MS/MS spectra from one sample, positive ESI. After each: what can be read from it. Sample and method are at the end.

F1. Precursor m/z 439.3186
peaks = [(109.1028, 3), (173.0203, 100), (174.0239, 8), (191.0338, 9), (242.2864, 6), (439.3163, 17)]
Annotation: Candidate ion formulas, none certain: C22H48O6P+ (65% of fragment height). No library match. RT 10.3 min.

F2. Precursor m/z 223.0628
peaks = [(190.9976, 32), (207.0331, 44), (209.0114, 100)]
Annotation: Reads as iron adduct ion (FeC7H19O4+). RT 5.5 min.

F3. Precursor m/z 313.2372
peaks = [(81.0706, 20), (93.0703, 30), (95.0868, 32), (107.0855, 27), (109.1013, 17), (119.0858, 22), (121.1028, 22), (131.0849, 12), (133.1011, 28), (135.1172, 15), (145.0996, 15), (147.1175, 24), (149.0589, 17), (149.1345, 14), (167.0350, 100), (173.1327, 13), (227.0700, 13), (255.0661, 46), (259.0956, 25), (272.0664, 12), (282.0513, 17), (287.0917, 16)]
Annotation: Composition C18H33O4+; not identified further. A better scan would help confirm this. RT 6.0 min.

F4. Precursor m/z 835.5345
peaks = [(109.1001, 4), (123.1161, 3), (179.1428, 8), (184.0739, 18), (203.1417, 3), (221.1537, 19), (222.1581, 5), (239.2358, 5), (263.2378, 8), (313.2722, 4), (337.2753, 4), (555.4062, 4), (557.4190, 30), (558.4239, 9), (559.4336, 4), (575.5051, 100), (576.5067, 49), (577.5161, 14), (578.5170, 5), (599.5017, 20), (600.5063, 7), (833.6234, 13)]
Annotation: C43H80O13P+; most likely C43H79O13P as [M+H]+. No structure assigned. Class: Glycerophospholipids. RT 10.0 min.
Fragment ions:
- 179.1428 C12H19O+
- 184.0739 C9H12O4+•
- 221.1537 C14H21O2+
- 263.2378 C18H31O+
- 557.4190 C28H62O8P+
- 559.4336 C35H59O5+
- 575.5051 C37H67O4+
- 599.5017 C39H67O4+

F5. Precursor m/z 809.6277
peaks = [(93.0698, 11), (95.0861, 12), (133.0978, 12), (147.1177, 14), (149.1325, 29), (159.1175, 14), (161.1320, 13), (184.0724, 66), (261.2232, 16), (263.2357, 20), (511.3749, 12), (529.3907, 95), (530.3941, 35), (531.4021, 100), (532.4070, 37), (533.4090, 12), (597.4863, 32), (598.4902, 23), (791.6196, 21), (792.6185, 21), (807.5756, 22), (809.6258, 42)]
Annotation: Fragments with one fitting formula: 161.1320 C12H17+, 149.1325 C11H17+, 93.0698 C7H9+. No formula scored well. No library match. RT 10.7 min.

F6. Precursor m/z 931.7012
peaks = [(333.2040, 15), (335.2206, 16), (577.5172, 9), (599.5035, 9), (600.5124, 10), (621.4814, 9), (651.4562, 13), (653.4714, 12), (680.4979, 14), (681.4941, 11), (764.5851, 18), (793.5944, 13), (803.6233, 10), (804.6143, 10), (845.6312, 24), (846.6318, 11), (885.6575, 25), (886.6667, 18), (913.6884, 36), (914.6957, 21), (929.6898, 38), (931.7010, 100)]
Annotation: Precursor loses H2O to 913.6884, C2H6O to 885.6575. No formula scored well. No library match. RT 11.3 min.

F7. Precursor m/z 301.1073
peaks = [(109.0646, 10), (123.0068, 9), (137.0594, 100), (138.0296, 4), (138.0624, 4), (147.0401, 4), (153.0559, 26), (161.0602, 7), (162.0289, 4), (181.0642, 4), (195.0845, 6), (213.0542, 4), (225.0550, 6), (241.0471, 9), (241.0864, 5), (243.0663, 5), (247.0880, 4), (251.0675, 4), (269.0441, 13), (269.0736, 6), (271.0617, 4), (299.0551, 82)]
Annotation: Tentative composition C17H17O5+. RT 5.5 min.

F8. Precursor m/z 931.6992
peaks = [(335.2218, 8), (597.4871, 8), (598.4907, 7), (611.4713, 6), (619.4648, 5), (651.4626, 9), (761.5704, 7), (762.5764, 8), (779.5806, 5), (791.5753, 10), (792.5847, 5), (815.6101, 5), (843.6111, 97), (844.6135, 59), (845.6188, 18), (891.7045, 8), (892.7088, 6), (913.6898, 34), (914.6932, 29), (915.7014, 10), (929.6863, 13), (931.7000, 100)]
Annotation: Tentative composition C57H96NaO8+. RT 10.7 min.
Fragment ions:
- 335.2218 C20H31O4+
- 651.4626 C41H63O6+
- 843.6111 C52H84NaO7+ loss of C5H12O
- 913.6898 C57H94NaO7+ loss of H2O
- 931.7000 C57H96NaO8+ precursor

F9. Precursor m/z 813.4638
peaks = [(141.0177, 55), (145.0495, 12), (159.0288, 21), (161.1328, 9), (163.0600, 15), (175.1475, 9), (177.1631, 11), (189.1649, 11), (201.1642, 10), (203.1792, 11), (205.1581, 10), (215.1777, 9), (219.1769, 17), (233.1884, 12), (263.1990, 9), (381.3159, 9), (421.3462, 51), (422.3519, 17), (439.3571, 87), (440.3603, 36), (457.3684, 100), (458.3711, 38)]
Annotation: [M+H]+ of C42H68O15; a weak lead is Kudzusaponin SA1, CC1(C)CC2C3=CCC4C5(C)CCC(OC6OC(C(=O)O)C(O)C(O)C6OC6OC(CO)C(O)C(O)C6O)C(C)(CO)C5CCC4(C)C3(C)CCC2(C)C(O)C1O or something close to it. RT 5.6 min.
Fragment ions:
- 141.0177 C6H5O4+
- 145.0495 C6H9O4+
- 159.0288 C6H7O5+
- 161.1328 C12H17+
- 163.0600 C6H11O5+
- 175.1475 C13H19+
- 177.1631 C13H21+
- 201.1642 C15H21+
- 203.1792 C15H23+
- 205.1581 C14H21O+
- 381.3159 C27H41O+
- 421.3462 C30H45O+
- 439.3571 C30H47O2+
- 457.3684 C30H49O3+
Chance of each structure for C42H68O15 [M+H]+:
- Kudzusaponin SA1, CC1(C)CC2C3=CCC4C5(C)CCC(OC6OC(C(=O)O)C(O)C(O)C6OC6OC(CO)C(O)C(O)C6O)C(C)(CO)C5CCC4(C)C3(C)CCC2(C)C(O)C1O 0.35
- CC1(CO)CCC2(CO)C(O)CC3(C)C(=CCC4C5(C)CCC(OC6OC(C(=O)O)C(O)C(OC7OC(CO)C(O)C(O)C7O)C6O)C(C)(C)C5CCC43C)C2C1 0.04
- CC1(CO)CC(O)C2(C)CCC3(C)C(=CCC4C5(C)CCC(OC6OC(C(=O)O)C(O)C(O)C6OC6OC(CO)C(O)C(O)C6O)C(C)(CO)C5CCC43C)C2C1 0.04
- something else 0.57

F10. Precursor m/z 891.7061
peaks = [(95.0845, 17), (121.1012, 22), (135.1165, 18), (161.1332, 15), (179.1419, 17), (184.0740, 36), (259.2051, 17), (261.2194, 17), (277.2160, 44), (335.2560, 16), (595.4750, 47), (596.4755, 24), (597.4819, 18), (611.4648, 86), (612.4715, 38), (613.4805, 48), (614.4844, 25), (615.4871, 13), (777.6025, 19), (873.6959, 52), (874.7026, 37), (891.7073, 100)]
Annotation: Precursor loses H2O to 873.6959. Fragments with one fitting formula: 135.1165 C10H15+, 121.1012 C9H13+. No formula scored well. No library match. RT 10.7 min.

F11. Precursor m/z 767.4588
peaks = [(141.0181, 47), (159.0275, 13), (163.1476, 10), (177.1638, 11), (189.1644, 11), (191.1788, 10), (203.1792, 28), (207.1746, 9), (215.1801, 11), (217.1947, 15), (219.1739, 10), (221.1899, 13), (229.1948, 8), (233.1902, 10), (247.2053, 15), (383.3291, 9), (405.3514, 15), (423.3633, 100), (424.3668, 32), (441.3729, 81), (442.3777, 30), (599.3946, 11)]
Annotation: [M+H]+ of C41H66O13; probably Soyasaponin IV, CC1(C)CC(O)C2(C)CCC3(C)C(=CCC4C5(C)CCC(OC6OC(C(=O)O)C(O)C(O)C6OC6OCC(O)C(O)C6O)C(C)(CO)C5CCC43C)C2C1 or a near isomer. RT 6.0 min.
Fragment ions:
- 141.0181 C6H5O4+
- 163.1476 C12H19+
- 177.1638 C13H21+
- 189.1644 C14H21+
- 191.1788 C14H23+
- 203.1792 C15H23+
- 207.1746 C14H23O+
- 215.1801 C16H23+
- 217.1947 C16H25+
- 219.1739 C15H23O+
- 221.1899 C15H25O+
- 229.1948 C17H25+
- 233.1902 C16H25O+
- 247.2053 C17H27O+
- 405.3514 C30H45+
- 423.3633 C30H47O+
- 441.3729 C30H49O2+
- 599.3946 C36H55O7+
Chance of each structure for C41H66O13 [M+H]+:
- Soyasaponin IV, CC1(C)CC(O)C2(C)CCC3(C)C(=CCC4C5(C)CCC(OC6OC(C(=O)O)C(O)C(O)C6OC6OCC(O)C(O)C6O)C(C)(CO)C5CCC43C)C2C1 0.31
- CC1(C)CC(O)C2(C)CCC3(C)C(=CCC4C5(C)CCC(OC6OC(C(=O)O)C(O)C(O)C6OC6OC(CO)C(O)C6O)C(C)(CO)C5CCC43C)C2C1 0.05
- something else 0.64

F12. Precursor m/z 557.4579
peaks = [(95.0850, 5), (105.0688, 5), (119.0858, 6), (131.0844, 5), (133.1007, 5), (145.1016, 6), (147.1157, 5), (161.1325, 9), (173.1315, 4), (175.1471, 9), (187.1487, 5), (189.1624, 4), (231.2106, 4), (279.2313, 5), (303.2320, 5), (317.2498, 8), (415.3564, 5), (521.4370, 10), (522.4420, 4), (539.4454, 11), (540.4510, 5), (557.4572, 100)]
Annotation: Tentative composition C36H61O4+. RT 7.1 min.
Fragment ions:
- 95.0850 C7H11+
- 105.0688 C8H9+
- 119.0858 C9H11+
- 133.1007 C10H13+
- 145.1016 C11H13+
- 161.1325 C12H17+
- 173.1315 C13H17+
- 187.1487 C14H19+
- 231.2106 C17H27+
- 279.2313 C18H31O2+
- 303.2320 C20H31O2+
- 415.3564 C28H47O2+
- 521.4370 C36H57O2+ loss of 2 H2O
- 539.4454 C36H59O3+ loss of H2O
- 557.4572 C36H61O4+ precursor

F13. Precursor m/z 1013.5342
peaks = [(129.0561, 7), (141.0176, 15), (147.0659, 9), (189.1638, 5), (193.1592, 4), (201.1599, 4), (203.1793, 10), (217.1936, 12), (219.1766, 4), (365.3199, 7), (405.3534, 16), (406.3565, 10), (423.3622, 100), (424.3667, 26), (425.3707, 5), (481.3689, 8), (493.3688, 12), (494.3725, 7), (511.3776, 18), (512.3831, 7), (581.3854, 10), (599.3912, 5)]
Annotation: C51H81O20+; most likely C51H80O20 as [M+H]+. No structure assigned. Class: Prenol lipids. RT 5.9 min.
Fragment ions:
- 141.0176 C6H5O4+
- 147.0659 C6H11O4+
- 189.1638 C14H21+
- 193.1592 C13H21O+
- 203.1793 C15H23+
- 365.3199 C27H41+
- 423.3622 C30H47O+
- 481.3689 C32H49O3+
- 493.3688 C33H49O3+
- 511.3776 C33H51O4+
- 581.3854 C36H53O6+
Chance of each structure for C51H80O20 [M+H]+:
- CC1OC(OC2C(OC3C(OC4CCC5(C)C(CCC6(C)C5CC=C5C7CC(C)(C)CC(OC=CC(=O)O)C7(C)CCC56C)C4(C)CO)OC(C(=O)O)C(O)C3O)OC(CO)C(O)C2O)C(O)C(O)C1O 0.45
- something else 0.55

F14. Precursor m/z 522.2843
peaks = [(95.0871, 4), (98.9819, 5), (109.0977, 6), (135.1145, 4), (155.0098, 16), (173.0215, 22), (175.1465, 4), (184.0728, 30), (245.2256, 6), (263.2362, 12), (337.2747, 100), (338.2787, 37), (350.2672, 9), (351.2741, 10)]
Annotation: Likely the lipid LPS 18:2 (C24H44NO9P, [M+H]+). RT 6.7 min.
Fragment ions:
- 155.0098 C3H8O5P+
- 173.0215 C3H10O6P+
- 184.0728 C5H15NO4P+
- 245.2256 C18H29+
- 263.2362 C18H31O+
- 337.2747 C21H37O3+
- 351.2741 C18H39O6+

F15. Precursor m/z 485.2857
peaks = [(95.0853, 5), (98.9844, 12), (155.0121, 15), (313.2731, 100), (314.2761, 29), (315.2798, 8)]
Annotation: Likely the lipid LPG 16:0 (C22H45O9P, [M+H]+). RT 7.1 min.
Fragment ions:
- 95.0853 C7H11+
- 98.9844 H4O4P+
- 313.2731 C19H37O3+

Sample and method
Source given for the study: food metagenome
MS platform: maXis
Study design: Grain, plant, animal-feed and complex food samples from the Global FoodOmics project were profiled by untargeted LC-MS/MS. The design is a survey of many different foods with no intervention.
Extract: ethanol
Food description: mazuri elephant supplement 29
Method: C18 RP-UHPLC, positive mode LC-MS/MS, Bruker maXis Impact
Material: Grain_mixtures_zoo_foods_wheat_base
Project: GFOP - Food - Plate22 grain complex
